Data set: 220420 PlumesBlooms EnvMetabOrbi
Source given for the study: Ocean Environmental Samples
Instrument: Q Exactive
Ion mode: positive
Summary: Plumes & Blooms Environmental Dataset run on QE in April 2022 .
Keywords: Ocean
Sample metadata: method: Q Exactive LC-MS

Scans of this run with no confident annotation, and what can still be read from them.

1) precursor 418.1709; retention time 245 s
mz[383.132] = 100.00; mz[365.123] = 91.41 (C18H21O8+); mz[337.128] = 75.68 (C17H21O7+); mz[319.118] = 61.87 (C17H19O6+); mz[323.113] = 46.63 (C16H19O7+); mz[347.112] = 46.26 (C18H19O7+); mz[305.102] = 45.80 (C16H17O6+); mz[291.123] = 41.11 (C16H19O5+); mz[355.139] = 38.57 (C17H23O8+); mz[351.107] = 36.08 (C17H19O8+); mz[259.097] = 33.69 (C15H15O4+); mz[277.107] = 33.01 (C15H17O5+); mz[365.160] = 32.91; mz[273.112] = 31.79 (C16H17O4+); mz[287.092] = 29.39 (C16H15O5+); mz[401.140] = 29.17; mz[231.102] = 28.54; mz[301.107] = 27.69 (C17H17O5+); mz[347.150] = 27.20; mz[245.117] = 25.83 (C15H17O3+); mz[319.154] = 24.72; mz[333.097] = 24.68 (C17H17O7+); mz[369.116] = 22.67; mz[245.081] = 21.46; mz[309.133] = 21.44 (C16H21O6+); mz[263.092] = 21.40; mz[219.102] = 21.09 (C13H15O3+); mz[109.065] = 20.97 (C7H9O+).
Interpretation: Likely formula C18H24O10 ([M+NH4]+, ion C18H28NO10+). (p = 0.95)

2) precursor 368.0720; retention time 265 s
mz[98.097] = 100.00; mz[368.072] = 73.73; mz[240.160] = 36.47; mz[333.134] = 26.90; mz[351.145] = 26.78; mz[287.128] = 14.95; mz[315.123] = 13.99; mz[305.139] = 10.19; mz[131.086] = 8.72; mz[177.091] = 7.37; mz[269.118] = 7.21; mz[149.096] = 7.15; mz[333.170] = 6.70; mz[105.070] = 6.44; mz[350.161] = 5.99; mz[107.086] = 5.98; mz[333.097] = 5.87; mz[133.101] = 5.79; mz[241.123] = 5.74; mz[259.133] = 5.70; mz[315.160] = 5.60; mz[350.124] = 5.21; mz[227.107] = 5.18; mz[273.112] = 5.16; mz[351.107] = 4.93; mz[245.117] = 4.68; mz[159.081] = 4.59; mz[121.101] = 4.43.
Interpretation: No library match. No formula scored well. Low-mass fragments fit 149.096 C10H13O+, 133.101 C10H13+, 131.086 C10H11+, 107.086 C8H11+, 105.070 C8H9+, 98.097 C6H12N+.

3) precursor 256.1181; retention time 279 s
mz[224.092] = 100.00 (C11H14NO4+); mz[196.097] = 29.91 (C10H14NO3+); mz[192.066] = 28.43 (C10H10NO3+); mz[120.066] = 23.24 (C4H10NO3+); mz[239.128] = 21.23; mz[199.136] = 19.21; mz[221.118] = 18.26; mz[238.144] = 17.24; mz[239.091] = 14.44 (C12H15O5+); mz[188.128] = 12.56; mz[164.070] = 12.11 (C9H10NO2+); mz[136.076] = 10.60 (C8H10NO+); mz[182.081] = 9.47 (C9H12NO3+); mz[193.123] = 9.14; mz[224.125] = 8.96; mz[102.055] = 8.91 (C4H8NO2+); mz[238.110] = 7.89; mz[174.124] = 7.32; mz[210.112] = 7.24 (C11H16NO3+); mz[256.117] = 6.84 (C12H18NO5+ precursor); mz[221.082] = 6.57; mz[124.076] = 6.52 (C7H10NO+); mz[179.071] = 6.04 (C10H11O3+); mz[203.107] = 5.95; mz[161.096] = 5.85 (C11H13O+); mz[175.112] = 5.65; mz[150.091] = 5.57 (C9H12NO+); mz[179.107] = 5.50 (C11H15O2+).
Interpretation: The ion is C12H18NO5+. This scan alone may not settle the call. (p = 0.93)

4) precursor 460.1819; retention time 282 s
mz[425.138] = 100.00; mz[407.172] = 84.67; mz[379.138] = 79.35 (C19H23O8+); mz[407.132] = 76.07; mz[365.123] = 65.58 (C18H21O8+); mz[347.113] = 61.52 (C18H19O7+); mz[333.134] = 55.66 (C18H21O6+); mz[361.128] = 55.08 (C19H21O7+); mz[389.160] = 50.34; mz[397.150] = 50.10 (C19H25O9+); mz[319.118] = 46.39 (C17H19O6+); mz[361.166] = 45.95; mz[393.112] = 43.07; mz[201.091] = 41.94 (C13H13O2+); mz[389.122] = 41.67; mz[301.107] = 40.67 (C17H17O5+); mz[315.123] = 40.26 (C18H19O5+); mz[247.097] = 38.16 (C14H15O4+); mz[379.177] = 38.06; mz[259.097] = 37.33; mz[205.086] = 36.74 (C12H13O3+); mz[347.150] = 36.67 (C19H23O6+); mz[109.065] = 36.57 (C7H9O+); mz[329.102] = 36.47 (C18H17O6+); mz[273.112] = 36.43; mz[343.155] = 36.06; mz[287.128] = 35.06 (C17H19O4+); mz[189.091] = 34.28 (C12H13O2+).
Interpretation: Likely formula C20H26O11 ([M+NH4]+, ion C20H30NO11+). (p = 0.78)

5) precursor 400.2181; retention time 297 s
mz[117.055] = 100.00 (C5H9O3+); mz[365.163] = 14.88; mz[347.152] = 11.44; mz[161.081] = 9.70 (C7H13O4+); mz[365.125] = 8.83; mz[319.157] = 8.31; mz[337.131] = 6.87; mz[301.146] = 6.49; mz[319.120] = 6.15; mz[383.174] = 6.04; mz[305.140] = 4.91; mz[347.114] = 4.86; mz[287.130] = 4.63; mz[329.141] = 4.56; mz[383.136] = 4.48; mz[273.114] = 4.35; mz[259.134] = 4.00; mz[305.104] = 3.83; mz[337.167] = 3.82; mz[273.150] = 3.77; mz[245.118] = 3.74; mz[259.098] = 3.66; mz[291.125] = 3.65; mz[231.102] = 3.51; mz[241.123] = 3.14; mz[227.107] = 3.08; mz[301.109] = 3.07; mz[333.136] = 3.01.
Interpretation: [M+NH4]+ of C16H30O10; a weak lead is COC(=O)COCCOCCOCCOCCOCCOCC(=O)OC or something close to it. Likely class: Carboxylic acids and derivatives. (p = 0.51).
Ranked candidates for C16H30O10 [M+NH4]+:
COC(=O)COCCOCCOCCOCCOCCOCC(=O)OC 7%
O=C(O)CCOCCOCCOCCOCCOCCOCCC(=O)O 7%
none of these 86%

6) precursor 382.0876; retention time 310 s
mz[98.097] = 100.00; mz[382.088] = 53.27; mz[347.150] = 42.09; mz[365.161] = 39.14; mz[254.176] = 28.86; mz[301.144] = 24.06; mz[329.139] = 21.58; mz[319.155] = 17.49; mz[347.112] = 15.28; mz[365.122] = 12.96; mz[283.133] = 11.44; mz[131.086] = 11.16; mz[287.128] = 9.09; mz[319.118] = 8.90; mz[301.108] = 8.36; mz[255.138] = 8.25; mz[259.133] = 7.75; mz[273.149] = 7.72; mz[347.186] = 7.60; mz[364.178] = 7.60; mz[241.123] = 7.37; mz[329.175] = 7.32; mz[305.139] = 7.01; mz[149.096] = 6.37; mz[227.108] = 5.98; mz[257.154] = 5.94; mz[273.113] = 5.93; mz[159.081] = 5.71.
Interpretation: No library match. No formula scored well. Low-mass fragments fit 149.096 C10H13O+, 131.086 C10H11+, 98.097 C6H12N+.

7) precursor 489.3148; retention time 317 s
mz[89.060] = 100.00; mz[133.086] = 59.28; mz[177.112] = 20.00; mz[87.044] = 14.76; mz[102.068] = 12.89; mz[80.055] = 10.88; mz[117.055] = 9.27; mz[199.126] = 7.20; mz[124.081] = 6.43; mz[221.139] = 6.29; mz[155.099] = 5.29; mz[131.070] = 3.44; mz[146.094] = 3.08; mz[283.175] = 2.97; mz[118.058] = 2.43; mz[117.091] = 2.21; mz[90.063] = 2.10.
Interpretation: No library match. No formula scored well. Low-mass fragments fit 133.086 C6H13O3+, 117.055 C5H9O3+, 89.060 C4H9O2+, 87.044 C4H7O2+.

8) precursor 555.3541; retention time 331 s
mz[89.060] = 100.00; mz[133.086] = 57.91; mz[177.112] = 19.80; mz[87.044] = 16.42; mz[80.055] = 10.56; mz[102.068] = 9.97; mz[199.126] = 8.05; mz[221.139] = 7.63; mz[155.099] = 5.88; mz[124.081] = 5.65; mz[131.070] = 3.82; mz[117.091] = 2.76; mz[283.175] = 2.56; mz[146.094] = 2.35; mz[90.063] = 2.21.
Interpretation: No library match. Formula candidates: C30H51O9+ 0.08. Low-mass fragments fit 133.086 C6H13O3+, 89.060 C4H9O2+, 87.044 C4H7O2+.

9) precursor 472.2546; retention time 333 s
mz[109.065] = 100.00 (C7H9O+); mz[437.187] = 93.07; mz[419.171] = 86.62; mz[95.049] = 63.33 (C6H7O+); mz[125.060] = 61.77 (C7H9O2+); mz[391.176] = 61.23 (C21H27O7+); mz[167.070] = 52.10 (C9H11O3+); mz[121.065] = 51.46 (C8H9O+); mz[359.149] = 49.98 (C20H23O6+); mz[373.165] = 49.68 (C21H25O6+); mz[377.161] = 47.58 (C20H25O7+); mz[127.075] = 47.36 (C7H11O2+); mz[97.065] = 45.04 (C6H9O+); mz[81.034] = 44.73 (C5H5O+); mz[139.075] = 43.02 (C8H11O2+); mz[221.117] = 41.38 (C13H17O3+); mz[153.055] = 39.82 (C8H9O3+); mz[191.070] = 39.77 (C11H11O3+); mz[203.107] = 39.72 (C13H15O2+); mz[107.049] = 39.26 (C7H7O+); mz[123.081] = 39.16 (C8H11O+); mz[135.081] = 39.11 (C9H11O+); mz[161.096] = 38.92 (C11H13O+); mz[141.091] = 36.79 (C8H13O2+); mz[401.158] = 35.86; mz[313.144] = 35.45; mz[245.117] = 35.38 (C15H17O3+); mz[405.153] = 34.62.
Interpretation: Tentative composition C23H38NO9+. (p = 0.56)

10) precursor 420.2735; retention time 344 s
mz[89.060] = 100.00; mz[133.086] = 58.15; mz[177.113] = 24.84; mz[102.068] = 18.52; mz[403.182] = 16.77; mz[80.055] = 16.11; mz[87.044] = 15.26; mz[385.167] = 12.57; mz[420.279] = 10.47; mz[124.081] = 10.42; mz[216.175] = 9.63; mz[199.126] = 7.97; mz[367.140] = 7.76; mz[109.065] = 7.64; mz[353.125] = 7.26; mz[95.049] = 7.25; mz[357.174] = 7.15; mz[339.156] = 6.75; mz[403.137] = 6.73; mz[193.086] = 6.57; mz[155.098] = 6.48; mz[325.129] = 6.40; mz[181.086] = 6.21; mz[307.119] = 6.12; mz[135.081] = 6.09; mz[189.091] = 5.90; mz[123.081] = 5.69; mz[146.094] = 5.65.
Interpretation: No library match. Formula candidates: C24H38NO5+ 0.29. Low-mass fragments fit 135.081 C9H11O+, 133.086 C6H13O3+, 123.081 C8H11O+, 109.065 C7H9O+, 95.049 C6H7O+, 89.060 C4H9O2+, 87.044 C4H7O2+.

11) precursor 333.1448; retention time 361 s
mz[301.119] = 100.00 (C16H17N2O4+); mz[273.124] = 73.73 (C15H17N2O3+); mz[333.143] = 33.72 (C17H21N2O5+ precursor); mz[255.114] = 32.10 (C15H15N2O2+); mz[283.108] = 27.39 (C16H15N2O3+); mz[259.109] = 10.78 (C14H15N2O3+); mz[240.089] = 10.63 (C14H12N2O2+•); mz[315.161] = 9.64; mz[315.130] = 9.18; mz[256.098] = 8.66 (C15H14NO3+); mz[241.098] = 8.39 (C14H13N2O2+); mz[228.090] = 7.51; mz[288.123] = 6.92 (C16H18NO4+); mz[227.118] = 6.30 (C14H15N2O+); mz[269.154] = 5.80; mz[287.134] = 5.12; mz[287.166] = 4.93; mz[255.139] = 4.45; mz[229.098] = 4.19 (C13H13N2O2+); mz[297.149] = 4.04; mz[273.149] = 3.85; mz[157.101] = 3.84; mz[268.085] = 3.62; mz[214.087] = 3.62; mz[298.138] = 3.55; mz[199.112] = 3.47; mz[216.102] = 3.39; mz[241.123] = 3.36.
Interpretation: Likely formula C17H20N2O5 ([M+H]+, ion C17H21N2O5+). (p = 0.86)

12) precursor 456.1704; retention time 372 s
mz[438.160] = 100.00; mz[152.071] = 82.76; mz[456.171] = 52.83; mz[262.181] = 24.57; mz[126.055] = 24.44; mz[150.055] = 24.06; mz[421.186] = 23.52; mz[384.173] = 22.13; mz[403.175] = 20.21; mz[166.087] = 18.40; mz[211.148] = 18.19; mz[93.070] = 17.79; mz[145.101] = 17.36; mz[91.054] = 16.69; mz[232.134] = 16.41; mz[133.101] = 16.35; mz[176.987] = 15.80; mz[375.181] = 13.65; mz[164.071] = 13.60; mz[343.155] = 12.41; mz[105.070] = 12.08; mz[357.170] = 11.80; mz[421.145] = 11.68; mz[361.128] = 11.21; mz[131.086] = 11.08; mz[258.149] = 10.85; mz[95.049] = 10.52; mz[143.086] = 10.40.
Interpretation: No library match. No formula scored well. Mass differences fit H2O to 438.160. Low-mass fragments fit 166.087 C9H12NO2+, 152.071 C8H10NO2+, 145.101 C11H13+, 143.086 C11H11+, 133.101 C10H13+, 131.086 C10H11+, 126.055 C6H8NO2+, 105.070 C8H9+, 95.049 C6H7O+, 93.070 C7H9+, 91.054 C7H7+.

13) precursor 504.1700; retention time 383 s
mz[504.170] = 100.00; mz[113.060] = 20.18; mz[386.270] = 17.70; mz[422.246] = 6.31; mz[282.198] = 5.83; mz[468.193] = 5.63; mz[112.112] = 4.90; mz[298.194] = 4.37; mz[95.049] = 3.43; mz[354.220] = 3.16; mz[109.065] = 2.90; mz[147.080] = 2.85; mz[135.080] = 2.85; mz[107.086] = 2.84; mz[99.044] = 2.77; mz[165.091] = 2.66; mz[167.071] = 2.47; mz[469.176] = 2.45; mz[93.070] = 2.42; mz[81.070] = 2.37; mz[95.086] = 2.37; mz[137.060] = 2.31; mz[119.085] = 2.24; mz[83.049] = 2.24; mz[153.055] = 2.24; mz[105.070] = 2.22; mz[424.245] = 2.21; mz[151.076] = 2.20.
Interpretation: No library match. No formula scored well. Mass differences fit HCl to 468.193. Low-mass fragments fit 167.071 C9H11O3+, 153.055 C8H9O3+, 151.076 C9H11O2+, 135.080 C9H11O+, 119.085 C9H11+, 113.060 C6H9O2+, 112.112 C7H14N+, 109.065 C7H9O+, 107.086 C8H11+, 105.070 C8H9+, 99.044 C5H7O2+, 95.086 C7H11+, 95.049 C6H7O+, 93.070 C7H9+, 83.049 C5H7O+, 81.070 C6H9+.

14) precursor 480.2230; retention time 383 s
mz[445.183] = 100.00; mz[463.198] = 75.39 (C24H31O9+); mz[427.168] = 60.30; mz[399.179] = 57.37 (C23H27O6+); mz[95.049] = 44.95 (C6H7O+); mz[385.165] = 41.77 (C22H25O6+); mz[381.168] = 41.26; mz[417.196] = 36.62; mz[165.091] = 36.50 (C10H13O2+); mz[119.086] = 36.06 (C9H11+); mz[427.217] = 34.55; mz[157.101] = 32.25 (C12H13+); mz[105.070] = 32.08 (C8H9+); mz[109.065] = 32.01 (C7H9O+); mz[135.080] = 30.74 (C9H11O+); mz[107.085] = 30.44 (C8H11+); mz[413.160] = 30.08 (C23H25O7+); mz[403.176] = 29.49 (C22H27O7+); mz[151.076] = 28.96 (C9H11O2+); mz[147.080] = 28.91 (C10H11O+); mz[367.155] = 28.86 (C22H23O5+); mz[83.049] = 28.74 (C5H7O+); mz[81.070] = 28.22 (C6H9+); mz[173.096] = 27.76 (C12H13O+); mz[297.148] = 27.27 (C19H21O3+); mz[431.174] = 27.22; mz[93.070] = 27.17 (C7H9+); mz[339.159] = 27.12 (C21H23O4+).
Interpretation: Likely formula C24H30O9 ([M+NH4]+, ion C24H34NO9+). (p = 0.92)

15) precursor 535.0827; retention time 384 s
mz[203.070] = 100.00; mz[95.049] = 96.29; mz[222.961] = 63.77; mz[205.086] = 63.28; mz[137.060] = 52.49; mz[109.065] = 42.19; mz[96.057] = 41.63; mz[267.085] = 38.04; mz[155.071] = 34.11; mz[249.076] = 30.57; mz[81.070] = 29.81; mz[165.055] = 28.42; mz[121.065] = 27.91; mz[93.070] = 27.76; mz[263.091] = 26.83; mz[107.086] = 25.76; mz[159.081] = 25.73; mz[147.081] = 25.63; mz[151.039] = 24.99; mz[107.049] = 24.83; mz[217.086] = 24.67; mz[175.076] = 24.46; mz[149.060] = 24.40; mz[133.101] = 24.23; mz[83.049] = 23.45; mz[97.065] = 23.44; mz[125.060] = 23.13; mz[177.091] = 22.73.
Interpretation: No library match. No formula scored well. Low-mass fragments fit 155.071 C8H11O3+, 137.060 C8H9O2+, 133.101 C10H13+, 125.060 C7H9O2+, 121.065 C8H9O+, 109.065 C7H9O+, 107.086 C8H11+, 107.049 C7H7O+, 97.065 C6H9O+, 95.049 C6H7O+, 93.070 C7H9+, 83.049 C5H7O+, 81.070 C6H9+.

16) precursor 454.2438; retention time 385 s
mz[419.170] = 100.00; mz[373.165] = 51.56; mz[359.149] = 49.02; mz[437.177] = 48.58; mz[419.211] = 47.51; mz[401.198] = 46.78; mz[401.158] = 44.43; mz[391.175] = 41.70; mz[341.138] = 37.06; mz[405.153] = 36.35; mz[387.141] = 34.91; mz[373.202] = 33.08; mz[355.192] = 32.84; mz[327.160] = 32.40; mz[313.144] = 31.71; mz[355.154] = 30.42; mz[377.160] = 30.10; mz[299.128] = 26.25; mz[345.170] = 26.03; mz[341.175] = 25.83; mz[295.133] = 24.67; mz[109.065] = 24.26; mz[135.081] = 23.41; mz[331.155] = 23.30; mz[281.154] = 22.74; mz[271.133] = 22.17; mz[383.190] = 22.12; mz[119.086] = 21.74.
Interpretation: Likely formula C23H32O8 ([M+NH4]+, ion C23H36NO8+).

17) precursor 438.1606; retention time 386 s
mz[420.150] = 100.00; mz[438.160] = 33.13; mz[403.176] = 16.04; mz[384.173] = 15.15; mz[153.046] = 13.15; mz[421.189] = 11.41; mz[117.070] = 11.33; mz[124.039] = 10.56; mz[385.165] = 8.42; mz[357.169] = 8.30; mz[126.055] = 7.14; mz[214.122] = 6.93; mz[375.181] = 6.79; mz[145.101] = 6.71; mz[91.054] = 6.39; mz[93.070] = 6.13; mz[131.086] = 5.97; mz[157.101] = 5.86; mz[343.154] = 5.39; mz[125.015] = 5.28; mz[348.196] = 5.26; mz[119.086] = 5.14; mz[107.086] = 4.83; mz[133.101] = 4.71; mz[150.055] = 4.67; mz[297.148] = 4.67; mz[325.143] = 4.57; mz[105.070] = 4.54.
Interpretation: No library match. No formula scored well. Mass differences fit H2O to 420.150. Low-mass fragments fit 157.101 C12H13+, 145.101 C11H13+, 131.086 C10H11+, 126.055 C6H8NO2+, 124.039 C6H6NO2+, 119.086 C9H11+, 117.070 C9H9+, 93.070 C7H9+, 91.054 C7H7+.

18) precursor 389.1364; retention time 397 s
mz[217.063] = 100.00 (C11H14KO2+); mz[155.071] = 27.10 (C8H11O3+); mz[95.049] = 22.80 (C6H7O+); mz[125.060] = 22.34 (C7H9O2+); mz[243.079] = 21.48 (C13H16KO2+); mz[93.070] = 21.19 (C7H9+); mz[189.068] = 20.76 (C10H14KO+); mz[121.065] = 13.90 (C8H9O+); mz[157.042] = 12.72 (C9H10K+); mz[163.076] = 11.33 (C10H11O2+); mz[181.086] = 11.10 (C10H13O3+); mz[135.081] = 10.74 (C9H11O+); mz[109.065] = 9.06 (C7H9O+); mz[107.086] = 8.26 (C8H11+); mz[127.076] = 8.12 (C7H11O2+); mz[354.163] = 7.95; mz[137.060] = 7.93 (C8H9O2+); mz[199.052] = 7.27 (C11H12KO+); mz[371.190] = 6.54; mz[171.057] = 6.16 (C10H12K+); mz[97.065] = 5.97 (C6H9O+); mz[325.181] = 5.84; mz[91.054] = 5.69 (C7H7+); mz[81.070] = 5.53 (C6H9+); mz[105.070] = 5.53 (C8H9+); mz[294.144] = 5.41; mz[133.102] = 5.35 (C10H13+); mz[123.081] = 5.16 (C8H11O+).
Interpretation: Tentative composition C19H26KO6+. This ion alone may not settle the call. (p = 0.67)

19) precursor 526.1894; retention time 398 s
mz[526.189] = 100.00 (C22H33NNaO12+ precursor); mz[142.087] = 18.14 (C7H12NO2+); mz[508.178] = 16.06 (C22H31NNaO11+); mz[386.165] = 12.30 (C14H28NO11+); mz[105.010] = 9.06; mz[124.076] = 8.74 (C7H10NO+); mz[404.176] = 7.76 (C14H30NO12+); mz[490.167] = 6.29; mz[110.097] = 4.05 (C7H12N+); mz[107.086] = 3.38 (C8H11+); mz[169.111] = 3.38; mz[326.145] = 2.95 (C12H24NO9+); mz[145.101] = 2.90 (C11H13+); mz[93.070] = 2.79 (C7H9+); mz[96.081] = 2.61 (C6H10N+); mz[196.134] = 2.46 (C11H18NO2+); mz[491.230] = 2.44; mz[82.065] = 2.37 (C5H8N+); mz[119.086] = 2.37 (C9H11+); mz[79.054] = 2.36 (C6H7+); mz[109.065] = 2.26 (C7H9O+); mz[95.049] = 2.17 (C6H7O+); mz[454.192] = 2.15 (C18H32NO12+); mz[133.102] = 2.15 (C10H13+); mz[105.070] = 2.12 (C8H9+); mz[109.102] = 2.11 (C8H13+); mz[123.081] = 2.09 (C8H11O+); mz[135.081] = 2.03 (C9H11O+).
Interpretation: Tentative composition C22H33NNaO12+. This ion alone may not settle the call. (p = 0.56)
